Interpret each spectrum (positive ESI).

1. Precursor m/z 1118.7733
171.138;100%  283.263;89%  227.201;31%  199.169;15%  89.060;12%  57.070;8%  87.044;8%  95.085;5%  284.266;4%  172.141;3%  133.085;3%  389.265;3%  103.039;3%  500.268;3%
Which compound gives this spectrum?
By mass alone: 171.138 C10H19O2+, 95.085 C7H11+, 89.060 C4H9O2+, 87.044 C4H7O2+, 57.070 C4H9+. Eluted at 563 s.

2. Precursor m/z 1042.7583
227.201;100% [C14H27O2+]  171.138;16% [C10H19O2+]  283.264;15% [C18H35O2+]  199.169;13% [C12H23O2+]  255.232;10% [C16H31O2+]  57.070;3%  228.204;3%
Annotation?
Tentative composition C54H108NO17+. Another ion of the same compound would help confirm this. (p = 0.71). Eluted at 569 s.

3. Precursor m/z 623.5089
311.294;100% [C20H39O2+]  89.060;21%  59.050;12% [C3H7O+]  227.201;12% [C14H27O2+]  133.086;10%  103.075;10% [C5H11O2+]  57.070;7% [C4H9+]  71.086;6% [C5H11+]  85.101;4% [C6H13+]  95.086;4% [C7H11+]  177.113;4%  83.086;3%  81.070;3%  97.101;3%
Best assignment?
[M+H]+ of C34H70O9; a weak lead is CCCCCCCCCCCCCCCCCCOCCOCCOCCOCCOCCOCCOCCOCCO or something close to it. Class: Organooxygen compounds. (p = 0.51). Eluted at 554 s.
Structure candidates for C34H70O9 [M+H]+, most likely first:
- CCCCCCCCCCCCCCCCCCOCCOCCOCCOCCOCCOCCOCCOCCO 35%
- not listed 65%

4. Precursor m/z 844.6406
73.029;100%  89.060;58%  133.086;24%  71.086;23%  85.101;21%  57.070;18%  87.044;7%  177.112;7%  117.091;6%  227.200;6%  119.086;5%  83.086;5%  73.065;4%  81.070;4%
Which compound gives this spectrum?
By mass alone: 119.086 C9H11+, 89.060 C4H9O2+, 87.044 C4H7O2+, 85.101 C6H13+, 73.029 C3H5O2+, 71.086 C5H11+, 57.070 C4H9+. Possible markers: 89.060 (polyethylene glycol unit). Eluted at 560 s.

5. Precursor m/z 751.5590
171.138;100% [C10H19O2+]  255.232;87% [C16H31O2+]  199.169;74% [C12H23O2+]  227.201;73% [C14H27O2+]  57.070;9% [C4H9+]  256.235;7%  228.204;5%  71.086;4% [C5H11+]  172.142;4%  200.173;3%  95.086;3%  81.070;2%  85.101;2%  109.101;2%
What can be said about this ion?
Tentative composition C40H79O12+. (p = 0.50). Eluted at 556 s.
Structure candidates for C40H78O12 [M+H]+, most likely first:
- CCCCCCCCCCCCCC(=O)OCCOCCOCCOCCOCCOCCOCCOCCOCCOC(=O)CCCCCCC (in silico) 23%
- not listed 77%

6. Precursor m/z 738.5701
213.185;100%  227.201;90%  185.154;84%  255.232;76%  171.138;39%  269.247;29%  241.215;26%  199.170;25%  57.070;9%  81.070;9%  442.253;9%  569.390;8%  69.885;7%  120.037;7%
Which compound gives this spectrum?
Candidate ion formulas, none certain: C39H80NO11+, score 0.26. By mass alone: 171.138 C10H19O2+, 81.070 C6H9+, 57.070 C4H9+. Eluted at 569 s.

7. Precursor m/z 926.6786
255.232;100% [C16H31O2+]  171.138;93% [C10H19O2+]  227.201;29% [C14H27O2+]  199.169;21% [C12H23O2+]  89.059;15% [C4H9O2+]  95.086;13% [C7H11+]  87.055;13%  81.070;12% [C6H9+]  121.101;10% [C9H13+]  57.070;9% [C4H9+]  93.070;8% [C7H9+]  67.055;7% [C5H7+]  143.107;6% [C8H15O2+]  131.086;4%
What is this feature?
Tentative composition C48H96NO15+. Another ion of the same compound would help confirm this. (p = 0.61). Eluted at 551 s.

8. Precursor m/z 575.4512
255.232;100% [C16H31O2+]  171.138;97% [C10H19O2+]  227.201;29% [C14H27O2+]  199.170;24% [C12H23O2+]  144.876;6%  490.224;6%  464.439;5%  139.902;5%
Best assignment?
Tentative composition C32H63O8+. (p = 0.64). Eluted at 567 s.
Structure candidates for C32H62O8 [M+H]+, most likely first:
- CCCCCCCCCCCCCC(=O)OCCOCCOCCOCCOCCOC(=O)CCCCCCC (in silico) 16%
- not listed 84%

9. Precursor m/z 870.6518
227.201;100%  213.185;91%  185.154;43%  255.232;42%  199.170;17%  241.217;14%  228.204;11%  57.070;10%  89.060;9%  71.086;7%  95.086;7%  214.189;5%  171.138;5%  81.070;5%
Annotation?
By mass alone: 95.086 C7H11+, 89.060 C4H9O2+, 71.086 C5H11+, 57.070 C4H9+. Eluted at 563 s.

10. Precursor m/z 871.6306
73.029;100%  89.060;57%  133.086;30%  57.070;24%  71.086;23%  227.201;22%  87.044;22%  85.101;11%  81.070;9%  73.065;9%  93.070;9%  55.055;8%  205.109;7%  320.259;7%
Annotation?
By mass alone: 93.070 C7H9+, 89.060 C4H9O2+, 87.044 C4H7O2+, 85.101 C6H13+, 81.070 C6H9+, 73.065 C4H9O+, 73.029 C3H5O2+, 71.086 C5H11+, 57.070 C4H9+, 55.055 C4H7+. Possible markers: 89.060 (polyethylene glycol unit). Eluted at 558 s.

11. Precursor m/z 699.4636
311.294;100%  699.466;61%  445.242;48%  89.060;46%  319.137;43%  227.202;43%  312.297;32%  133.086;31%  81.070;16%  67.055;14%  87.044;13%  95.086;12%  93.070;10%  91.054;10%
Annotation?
By mass alone: 95.086 C7H11+, 93.070 C7H9+, 91.054 C7H7+, 89.060 C4H9O2+, 87.044 C4H7O2+, 81.070 C6H9+, 67.055 C5H7+. Possible markers: 89.060 (polyethylene glycol unit). Eluted at 555 s.

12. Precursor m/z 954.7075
199.169;100% [C12H23O2+]  227.201;52% [C14H27O2+]  283.264;45% [C18H35O2+]  95.086;28% [C7H11+]  255.232;28% [C16H31O2+]  89.060;25% [C4H9O2+]  81.070;23% [C6H9+]  241.180;23% [C14H25O3+]  269.211;21% [C16H29O3+]  93.070;12% [C7H9+]  325.274;10% [C20H37O3+]  121.101;10% [C9H13+]  67.055;9% [C5H7+]  71.086;8% [C5H11+]
What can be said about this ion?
Tentative composition C50H100NO15+. Another ion of the same compound would help confirm this. (p = 0.68). Eluted at 561 s.

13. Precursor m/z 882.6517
255.232;100% [C16H31O2+]  171.138;95% [C10H19O2+]  143.107;76% [C8H15O2+]  283.263;57% [C18H35O2+]  227.201;52% [C14H27O2+]  199.170;49% [C12H23O2+]  311.295;41% [C20H39O2+]  87.055;26%  89.060;23% [C4H9O2+]  229.143;20% [C12H21O4+]  95.085;16% [C7H11+]  67.055;15% [C5H7+]  81.070;13% [C6H9+]  87.044;12% [C4H7O2+]
What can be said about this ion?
Tentative composition C46H92NO14+. Another ion of the same compound would help confirm this. (p = 0.82). Eluted at 554 s.

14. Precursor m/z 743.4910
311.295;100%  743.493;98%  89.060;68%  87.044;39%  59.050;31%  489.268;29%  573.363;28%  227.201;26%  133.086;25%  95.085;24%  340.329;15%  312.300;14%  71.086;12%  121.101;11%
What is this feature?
Candidate ion formulas, none certain: C40H71O12+, score 0.15. By mass alone: 121.101 C9H13+, 95.085 C7H11+, 89.060 C4H9O2+, 87.044 C4H7O2+, 71.086 C5H11+, 59.050 C3H7O+. Possible markers: 89.060 (polyethylene glycol unit). Eluted at 553 s.

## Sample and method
Mass spectrometer: Q Exactive
Method: C18 RP-UHPLC Q Exactive positive
Run type: blank
Title: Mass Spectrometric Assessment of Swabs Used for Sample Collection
Keywords: Swab, metabolomics, GNPS, feces
MassIVE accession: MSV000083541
